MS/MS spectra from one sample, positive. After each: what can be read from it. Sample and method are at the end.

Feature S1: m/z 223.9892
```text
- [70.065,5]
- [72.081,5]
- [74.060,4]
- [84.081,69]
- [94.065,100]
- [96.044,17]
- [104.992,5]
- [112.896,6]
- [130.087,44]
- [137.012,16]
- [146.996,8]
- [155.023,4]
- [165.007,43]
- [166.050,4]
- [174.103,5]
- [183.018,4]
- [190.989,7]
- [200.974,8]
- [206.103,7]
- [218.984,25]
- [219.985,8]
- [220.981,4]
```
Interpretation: Reads as inorganic or metal-containing ion. This scan alone may not settle the call. RT = 0.2 min

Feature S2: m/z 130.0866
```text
- [56.050,2]
- [58.066,19] C3H8N+ (loss of C3H4O2)
- [59.073,16]
- [70.065,6] C4H8N+ (loss of C2H4O2)
- [70.980,2]
- [72.081,12] C4H10N+ (loss of C2H2O2)
- [84.012,3]
- [84.045,70] C4H6NO+ (loss of C2H6O)
- [84.081,100] C5H10N+ (loss of CH2O2)
- [85.048,3]
- [85.084,6]
- [88.953,4]
- [88.990,4]
- [90.055,9] C3H8NO2+ (loss of C3H4)
- [101.025,2]
- [102.022,9]
- [107.001,5]
- [112.006,2]
- [112.112,4]
- [114.092,16]
- [120.033,2]
- [130.087,46] C6H12NO2+ (precursor)
```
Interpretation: Tentatively Pipecolic acid, O=C(O)C1CCCCN1 (C6H11NO2, [M+H]+). RT = 0.2 min.
Candidates for C6H11NO2 [M+H]+, with the chance of each: Pipecolic acid, O=C(O)C1CCCCN1 (66%); none of these (34%)

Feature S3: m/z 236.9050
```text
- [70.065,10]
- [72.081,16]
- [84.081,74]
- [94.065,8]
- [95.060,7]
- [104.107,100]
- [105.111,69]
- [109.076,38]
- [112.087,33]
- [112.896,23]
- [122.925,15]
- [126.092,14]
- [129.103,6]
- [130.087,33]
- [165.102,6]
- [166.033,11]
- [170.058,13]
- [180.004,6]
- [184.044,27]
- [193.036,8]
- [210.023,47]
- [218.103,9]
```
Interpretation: Not annotated. RT = 0.2 min

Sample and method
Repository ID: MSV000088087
